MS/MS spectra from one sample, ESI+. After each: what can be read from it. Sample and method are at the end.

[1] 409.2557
81.070 -- 6 [C6H9+];
93.070 -- 4 [C7H9+];
95.086 -- 8 [C7H11+];
105.070 -- 4 [C8H9+];
107.086 -- 6 [C8H11+];
109.101 -- 5 [C8H13+];
119.086 -- 6 [C9H11+];
121.101 -- 8;
131.086 -- 4 [C10H11+];
133.101 -- 5;
135.117 -- 4 [C10H15+];
145.101 -- 5 [C11H13+];
147.117 -- 3 [C11H15+];
159.117 -- 10 [C12H15+];
161.133 -- 6 [C12H17+];
163.148 -- 3 [C12H19+];
173.133 -- 16 [C13H17+];
175.148 -- 5 [C13H19+];
185.132 -- 4 [C14H17+];
187.148 -- 5 [C14H19+];
189.164 -- 4 [C14H21+];
409.257 -- 100 [precursor]
Ion C21H38NaO6+, likely [M+Na]+ of C21H38O6; structure open. This ion alone may not settle the call. Elutes at 261 s.

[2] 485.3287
93.070 -- 40 [C7H9+];
95.086 -- 95 [C7H11+];
107.085 -- 65 [C8H11+];
109.101 -- 61 [C8H13+];
119.085 -- 71 [C9H11+];
121.101 -- 70;
133.101 -- 54;
135.117 -- 46 [C10H15+];
140.068 -- 42;
145.101 -- 66 [C11H13+];
147.117 -- 54 [C11H15+];
159.117 -- 82 [C12H15+];
161.133 -- 63 [C12H17+];
163.148 -- 39 [C12H19+];
173.133 -- 89 [C13H17+];
175.148 -- 77 [C13H19+];
187.148 -- 100 [C14H19+];
189.164 -- 39 [C14H21+];
201.164 -- 81 [C15H21+];
219.138 -- 38 [C14H19O2+];
233.154 -- 53 [C15H21O2+];
485.325 -- 60 [precursor]
Ion C30H45O5+, likely [M+H]+ of C30H44O5; structure open. Class: Prenol lipids. Elutes at 262 s.

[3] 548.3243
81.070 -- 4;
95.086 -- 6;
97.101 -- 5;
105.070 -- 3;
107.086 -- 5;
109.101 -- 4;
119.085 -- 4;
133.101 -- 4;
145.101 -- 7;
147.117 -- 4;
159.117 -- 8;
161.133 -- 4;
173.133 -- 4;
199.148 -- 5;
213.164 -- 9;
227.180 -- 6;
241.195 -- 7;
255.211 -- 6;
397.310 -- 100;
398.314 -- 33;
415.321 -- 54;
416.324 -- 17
Ion C27H50NO8S+, likely [M+NH4]+ of C27H46O8S; structure open. Elutes at 262 s.

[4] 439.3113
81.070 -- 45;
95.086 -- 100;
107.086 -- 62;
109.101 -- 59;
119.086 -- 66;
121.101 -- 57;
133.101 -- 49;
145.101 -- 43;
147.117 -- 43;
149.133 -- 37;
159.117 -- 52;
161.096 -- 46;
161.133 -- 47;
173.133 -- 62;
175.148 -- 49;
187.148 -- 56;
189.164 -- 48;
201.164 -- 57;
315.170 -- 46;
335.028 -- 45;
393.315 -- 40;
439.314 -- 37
Fragments with one fitting formula: 173.133 C13H17+, 161.133 C12H17+, 159.117 C12H15+, 149.133 C11H17+, 147.117 C11H15+, 145.101 C11H13+, 119.086 C9H11+, 109.101 C8H13+, 107.086 C8H11+, 95.086 C7H11+, 81.070 C6H9+. Elutes at 263 s.

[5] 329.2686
67.055 -- 36 [C5H7+];
69.070 -- 62 [C5H9+];
79.054 -- 23 [C6H7+];
81.070 -- 57 [C6H9+];
83.086 -- 32 [C6H11+];
93.070 -- 27 [C7H9+];
95.086 -- 62 [C7H11+];
97.101 -- 66 [C7H13+];
105.070 -- 21 [C8H9+];
107.086 -- 92 [C8H11+];
109.101 -- 47 [C8H13+];
119.085 -- 23 [C9H11+];
121.101 -- 25;
125.096 -- 100 [C8H13O+];
133.101 -- 31;
135.117 -- 22 [C10H15+];
147.117 -- 25 [C11H15+];
189.112 -- 89 [C9H17O4+];
261.221 -- 22 [C18H29O+ (CH8O3 lost)];
275.200 -- 99;
276.203 -- 27;
279.232 -- 68 [C18H31O2+ (CH6O2 lost)]
Ion C19H37O4+, likely [M+H]+ of C19H36O4; structure open. Elutes at 264 s.

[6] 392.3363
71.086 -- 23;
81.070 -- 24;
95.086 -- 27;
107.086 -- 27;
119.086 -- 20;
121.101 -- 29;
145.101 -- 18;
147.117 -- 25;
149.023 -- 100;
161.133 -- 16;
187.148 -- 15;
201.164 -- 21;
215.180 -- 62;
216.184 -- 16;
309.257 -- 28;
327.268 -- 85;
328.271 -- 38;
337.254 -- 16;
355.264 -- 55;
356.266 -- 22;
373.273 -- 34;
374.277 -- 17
Fragments with one fitting formula: 161.133 C12H17+, 147.117 C11H15+, 145.101 C11H13+, 119.086 C9H11+, 107.086 C8H11+, 95.086 C7H11+, 81.070 C6H9+, 71.086 C5H11+. Elutes at 264 s.

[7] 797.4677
85.029 -- 31 [C4H5O2+];
91.039 -- 18 [C3H7O3+];
95.086 -- 38 [C7H11+];
97.028 -- 18 [C5H5O2+];
107.086 -- 19 [C8H11+];
109.101 -- 38 [C8H13+];
121.101 -- 21;
133.101 -- 18;
135.117 -- 23 [C10H15+];
141.018 -- 100 [C6H5O4+];
145.050 -- 19 [C6H9O4+];
149.133 -- 20 [C11H17+];
161.133 -- 20 [C12H17+];
163.060 -- 23 [C6H11O5+];
163.148 -- 20 [C12H19+];
177.164 -- 22 [C13H21+];
189.164 -- 22 [C14H21+];
201.164 -- 18 [C15H21+];
203.179 -- 41 [C15H23+];
217.195 -- 21 [C16H25+];
423.362 -- 55 [C30H47O+];
441.373 -- 37 [C30H49O2+]
[M+H]+ of C42H68O14; a weak lead is Soyasaponin III, CC1(C)CC(O)C2(C)CCC3(C)C(=CCC4C5(C)CCC(OC6OC(C(=O)O)C(O)C(O)C6OC6OC(CO)C(O)C(O)C6O)C(C)(CO)C5CCC43C)C2C1 or something close to it. Elutes at 264 s.
Chance of each structure for C42H68O14 [M+H]+: Soyasaponin III, CC1(C)CC(O)C2(C)CCC3(C)C(=CCC4C5(C)CCC(OC6OC(C(=O)O)C(O)C(O)C6OC6OC(CO)C(O)C(O)C6O)C(C)(CO)C5CCC43C)C2C1 0.29; something else 0.71

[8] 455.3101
81.070 -- 30 [C6H9+];
95.086 -- 53 [C7H11+];
107.085 -- 34 [C8H11+];
109.101 -- 40 [C8H13+];
119.086 -- 31 [C9H11+];
121.101 -- 43;
133.101 -- 33;
135.117 -- 25 [C10H15+];
145.101 -- 28 [C11H13+];
147.117 -- 28 [C11H15+];
159.117 -- 53 [C12H15+];
161.133 -- 31 [C12H17+];
163.148 -- 26 [C12H19+];
173.133 -- 31 [C13H17+];
175.148 -- 26 [C13H19+];
187.148 -- 39 [C14H19+];
189.164 -- 25 [C14H21+];
263.081 -- 47;
281.091 -- 25;
309.085 -- 33;
437.298 -- 25;
455.312 -- 100 [precursor]
Best ion formula, uncertain: C27H44NaO4+. This ion alone may not settle the call. Elutes at 265 s.

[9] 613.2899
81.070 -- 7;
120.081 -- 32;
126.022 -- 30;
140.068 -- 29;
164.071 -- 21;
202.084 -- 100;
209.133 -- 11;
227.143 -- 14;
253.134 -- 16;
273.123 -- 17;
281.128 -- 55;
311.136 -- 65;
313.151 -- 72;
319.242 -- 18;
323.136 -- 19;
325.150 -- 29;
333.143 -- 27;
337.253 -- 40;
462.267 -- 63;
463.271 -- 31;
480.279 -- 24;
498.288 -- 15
Fragments with one fitting formula: 120.081 C8H10N+, 81.070 C6H9+. Elutes at 265 s.

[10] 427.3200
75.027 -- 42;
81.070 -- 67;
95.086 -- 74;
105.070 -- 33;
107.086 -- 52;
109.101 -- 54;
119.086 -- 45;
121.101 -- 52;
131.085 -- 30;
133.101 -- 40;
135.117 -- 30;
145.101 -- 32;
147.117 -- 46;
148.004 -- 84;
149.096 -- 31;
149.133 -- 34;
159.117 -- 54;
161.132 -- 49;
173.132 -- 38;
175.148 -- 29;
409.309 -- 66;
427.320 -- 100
Neutral losses: H2O to 409.309. Fragments with one fitting formula: 173.132 C13H17+, 161.132 C12H17+, 159.117 C12H15+, 149.133 C11H17+, 147.117 C11H15+, 145.101 C11H13+, 135.117 C10H15+, 131.085 C10H11+, 119.086 C9H11+, 109.101 C8H13+, 107.086 C8H11+, 105.070 C8H9+, 95.086 C7H11+, 81.070 C6H9+. Elutes at 266 s.

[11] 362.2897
67.055 -- 37 [C5H7+];
71.086 -- 26 [C5H11+];
81.070 -- 39 [C6H9+];
83.086 -- 20 [C6H11+];
93.070 -- 29 [C7H9+];
95.085 -- 21 [C7H11+];
97.101 -- 31 [C7H13+];
99.080 -- 29 [C6H11O+];
107.086 -- 24 [C8H11+];
109.101 -- 56 [C8H13+];
125.096 -- 41 [C8H13O+];
135.117 -- 22 [C10H15+];
149.133 -- 38 [C11H17+];
155.107 -- 44 [C9H15O2+];
159.117 -- 19 [C12H15+];
173.117 -- 100 [C9H17O3+];
187.133 -- 61 [C10H19O3+];
195.138 -- 56 [C12H19O2+];
203.128 -- 36 [C10H19O4+];
227.164 -- 20;
277.216 -- 55 [C18H29O2+ (CH11NO3 lost)];
309.242 -- 17 [C19H33O3+ (2 H2O + NH3 lost)]
Ion C19H40NO5+, likely [M+NH4]+ of C19H36O5; structure open. Class: Fatty Acyls. Elutes at 266 s.

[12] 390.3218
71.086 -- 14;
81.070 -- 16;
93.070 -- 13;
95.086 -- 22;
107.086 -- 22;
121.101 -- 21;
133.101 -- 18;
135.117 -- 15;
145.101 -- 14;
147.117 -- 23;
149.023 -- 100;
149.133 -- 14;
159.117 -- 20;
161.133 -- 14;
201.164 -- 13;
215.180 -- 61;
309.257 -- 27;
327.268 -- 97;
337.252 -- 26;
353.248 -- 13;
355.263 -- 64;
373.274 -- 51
The ion is C21H44NO5+. This scan alone may not settle the call. Elutes at 267 s.

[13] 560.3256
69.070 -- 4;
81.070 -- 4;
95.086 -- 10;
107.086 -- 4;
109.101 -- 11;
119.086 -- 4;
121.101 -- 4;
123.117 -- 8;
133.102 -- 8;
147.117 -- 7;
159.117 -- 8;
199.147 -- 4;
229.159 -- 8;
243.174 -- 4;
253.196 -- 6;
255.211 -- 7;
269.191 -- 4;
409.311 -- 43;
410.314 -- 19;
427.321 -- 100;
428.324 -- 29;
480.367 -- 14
Best ion formula, uncertain: C28H50NO8S+. Elutes at 268 s.

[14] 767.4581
95.086 -- 53 [C7H11+];
107.086 -- 22 [C8H11+];
109.101 -- 48 [C8H13+];
121.101 -- 29;
133.101 -- 24;
135.117 -- 28 [C10H15+];
141.018 -- 100 [C6H5O4+];
147.117 -- 21 [C11H15+];
149.133 -- 28 [C11H17+];
161.133 -- 26 [C12H17+];
163.148 -- 31 [C12H19+];
175.148 -- 25 [C13H19+];
177.164 -- 30 [C13H21+];
189.164 -- 31 [C14H21+];
201.164 -- 23 [C15H21+];
203.180 -- 57 [C15H23+];
215.180 -- 24 [C16H23+];
217.195 -- 29 [C16H25+];
229.195 -- 21 [C17H25+];
423.362 -- 69 [C30H47O+];
424.365 -- 22;
441.373 -- 56 [C30H49O2+]
[M+H]+ of C41H66O13; probably Soyasaponin IV, CC1(C)CC(O)C2(C)CCC3(C)C(=CCC4C5(C)CCC(OC6OC(C(=O)O)C(O)C(O)C6OC6OCC(O)C(O)C6O)C(C)(CO)C5CCC43C)C2C1 or a near isomer. Class: Prenol lipids. Elutes at 268 s.
Chance of each structure for C41H66O13 [M+H]+: Soyasaponin IV, CC1(C)CC(O)C2(C)CCC3(C)C(=CCC4C5(C)CCC(OC6OC(C(=O)O)C(O)C(O)C6OC6OCC(O)C(O)C6O)C(C)(CO)C5CCC43C)C2C1 0.18; something else 0.82

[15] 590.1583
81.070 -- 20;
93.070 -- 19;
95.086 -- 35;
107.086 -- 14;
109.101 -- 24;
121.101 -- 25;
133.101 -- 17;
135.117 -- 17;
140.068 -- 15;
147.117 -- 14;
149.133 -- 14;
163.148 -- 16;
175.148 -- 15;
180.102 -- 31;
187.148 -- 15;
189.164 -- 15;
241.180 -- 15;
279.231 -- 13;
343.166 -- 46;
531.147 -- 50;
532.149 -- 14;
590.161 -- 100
Fragments with one fitting formula: 163.148 C12H19+, 149.133 C11H17+, 147.117 C11H15+, 135.117 C10H15+, 109.101 C8H13+, 107.086 C8H11+, 95.086 C7H11+, 93.070 C7H9+, 81.070 C6H9+. Elutes at 269 s.

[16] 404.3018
59.061 -- 8;
67.055 -- 26 [C5H7+];
69.070 -- 11 [C5H9+];
79.054 -- 12 [C6H7+];
81.070 -- 39 [C6H9+];
83.086 -- 10 [C6H11+];
93.070 -- 26 [C7H9+];
95.086 -- 15 [C7H11+];
97.065 -- 9 [C6H9O+];
107.086 -- 20 [C8H11+];
109.101 -- 12 [C8H13+];
119.085 -- 8 [C9H11+];
121.101 -- 14;
133.101 -- 9;
135.117 -- 12 [C10H15+];
149.133 -- 32 [C11H17+];
159.117 -- 17 [C12H15+];
177.127 -- 10 [C12H17O+];
195.138 -- 14 [C12H19O2+];
269.174 -- 100;
270.178 -- 17;
351.253 -- 9 [C21H35O4+ (2 H2O + NH3 lost)]
Ion C21H42NO6+, likely [M+NH4]+ of C21H38O6; structure open. Elutes at 270 s.

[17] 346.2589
67.055 -- 72 [C5H7+];
69.070 -- 28 [C5H9+];
79.055 -- 28 [C6H7+];
81.070 -- 89 [C6H9+];
83.086 -- 38 [C6H11+];
93.070 -- 43 [C7H9+];
95.086 -- 100 [C7H11+];
97.101 -- 29 [C7H13+];
107.086 -- 54 [C8H11+];
109.101 -- 75 [C8H13+];
113.096 -- 53 [C7H13O+];
119.085 -- 31 [C9H11+];
121.101 -- 60;
125.096 -- 29 [C8H13O+];
133.101 -- 47;
135.117 -- 29 [C10H15+];
139.112 -- 35 [C9H15O+];
149.096 -- 34 [C10H13O+];
173.117 -- 48 [C9H17O3+];
275.200 -- 59 [C18H27O2+ (H9NO3 lost)];
279.232 -- 43;
293.211 -- 79 [C18H29O3+ (2 H2O + NH3 lost)]
Tentatively the lipid FA 18:2;O3 (C18H32O5, [M+NH4]+). Elutes at 270 s.

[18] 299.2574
55.055 -- 23 [C4H7+];
67.055 -- 29 [C5H7+];
69.070 -- 57 [C5H9+];
79.054 -- 23 [C6H7+];
81.070 -- 44 [C6H9+];
83.086 -- 66 [C6H11+];
91.054 -- 19 [C7H7+];
93.070 -- 46 [C7H9+];
95.086 -- 56 [C7H11+];
97.101 -- 65 [C7H13+];
107.086 -- 40 [C8H11+];
109.101 -- 38 [C8H13+];
111.117 -- 21 [C8H15+];
121.101 -- 77;
133.101 -- 52;
135.117 -- 43 [C10H15+];
137.096 -- 24 [C9H13O+];
147.117 -- 29 [C11H15+];
151.112 -- 26 [C10H15O+];
213.163 -- 26;
231.174 -- 23;
249.185 -- 100
The ion is C18H35O3+. Elutes at 270 s.

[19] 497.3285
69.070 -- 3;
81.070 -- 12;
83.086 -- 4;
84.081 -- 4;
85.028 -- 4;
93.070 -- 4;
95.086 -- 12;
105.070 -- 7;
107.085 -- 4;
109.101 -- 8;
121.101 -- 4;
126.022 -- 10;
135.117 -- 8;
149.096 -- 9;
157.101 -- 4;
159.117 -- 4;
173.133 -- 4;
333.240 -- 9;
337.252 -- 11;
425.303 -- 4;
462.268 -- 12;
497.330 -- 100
Fragments with one fitting formula: 173.133 C13H17+, 159.117 C12H15+, 157.101 C12H13+, 135.117 C10H15+, 109.101 C8H13+, 107.085 C8H11+, 105.070 C8H9+, 95.086 C7H11+, 93.070 C7H9+, 85.028 C4H5O2+, 84.081 C5H10N+, 83.086 C6H11+, 81.070 C6H9+, 69.070 C5H9+. Elutes at 270 s.

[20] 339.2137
67.055 -- 3 [C5H7+];
69.070 -- 2 [C5H9+];
81.070 -- 4 [C6H9+];
93.070 -- 4 [C7H9+];
95.086 -- 7 [C7H11+];
107.086 -- 4 [C8H11+];
109.101 -- 5 [C8H13+];
111.080 -- 5 [C7H11O+];
119.086 -- 3 [C9H11+];
121.101 -- 5;
133.101 -- 2;
135.117 -- 2 [C10H15+];
145.101 -- 1 [C11H13+];
147.117 -- 4 [C11H15+];
161.133 -- 2 [C12H17+];
180.102 -- 3;
248.143 -- 2;
256.141 -- 4;
266.154 -- 2;
295.165 -- 1;
321.256 -- 3;
339.215 -- 100 [precursor]
Ion C19H31O5+, likely [M+H]+ of C19H30O5; structure open. This scan alone may not settle the call. Elutes at 271 s.

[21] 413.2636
62.060 -- 4;
69.070 -- 4 [C5H9+];
81.070 -- 7 [C6H9+];
85.028 -- 6 [C4H5O2+];
93.070 -- 4 [C7H9+];
95.086 -- 8 [C7H11+];
97.101 -- 3 [C7H13+];
107.086 -- 4 [C8H11+];
109.101 -- 7 [C8H13+];
119.086 -- 3 [C9H11+];
121.101 -- 4;
123.117 -- 4 [C9H15+];
133.101 -- 4;
135.116 -- 4 [C10H15+];
145.101 -- 4 [C11H13+];
147.117 -- 3 [C11H15+];
157.101 -- 4 [C12H13+];
159.117 -- 5 [C12H15+];
271.227 -- 20 [C16H31O3+];
272.230 -- 5;
395.294 -- 7;
413.266 -- 100 [precursor]
Best ion formula, uncertain: C24H38NaO4+. This scan alone may not settle the call. Elutes at 272 s.
Chance of each structure for C24H38O4 [M+Na]+: 12-Ketolithocholic acid, CC(CCC(=O)O)C1CCC2C3CCC4CC(O)CCC4(C)C3CC(=O)C12C 0.13; 3a,7k-chenodeoxy-cholic-acid, CC(CCC(=O)O)C1CCC2C3C(=O)CC4CC(O)CCC4(C)C3CCC12C 0.06; CC(CCC(=O)O)C1CCC2C3CC(=O)C4CC(O)CCC4(C)C3CCC12C 0.04; something else 0.77

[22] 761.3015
299.138 -- 100 [C17H19N2O3+];
300.142 -- 16;
475.172 -- 12 [C23H27N2O9+];
476.174 -- 4
Best ion formula, uncertain: C39H45N4O12+. Elutes at 272 s.
Chance of each structure for C39H44N4O12 [M+H]+: Bilirubin glucuronide, C=CC1=C(C)C(=Cc2[nH]c(Cc3[nH]c(C=C4NC(=O)C(C)=C4C=C)c(C)c3CCC(=O)O)c(CCC(=O)OC3OC(C(=O)O)C(O)C(O)C3O)c2C)NC1=O 0.30; mono(glucosyluronic acid)bilirubin, C=CC1=C(C)C(=Cc2[nH]c(Cc3[nH]c(C=C4NC(=O)C(C)=C4C=C)c(C)c3CCC(=O)OC3OC(C(=O)O)C(O)C(O)C3O)c(CCC(=O)O)c2C)NC1=O 0.15; something else 0.55

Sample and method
Organism: Mus musculus
Acquired on: Q Exactive
Preparation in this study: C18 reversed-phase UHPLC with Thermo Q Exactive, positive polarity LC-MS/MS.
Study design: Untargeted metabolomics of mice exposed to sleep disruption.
Treatment: sleep disruption (group not specified)
Method: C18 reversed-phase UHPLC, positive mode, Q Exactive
Strain: C57BL/6N
Study: ONR MouseStudy
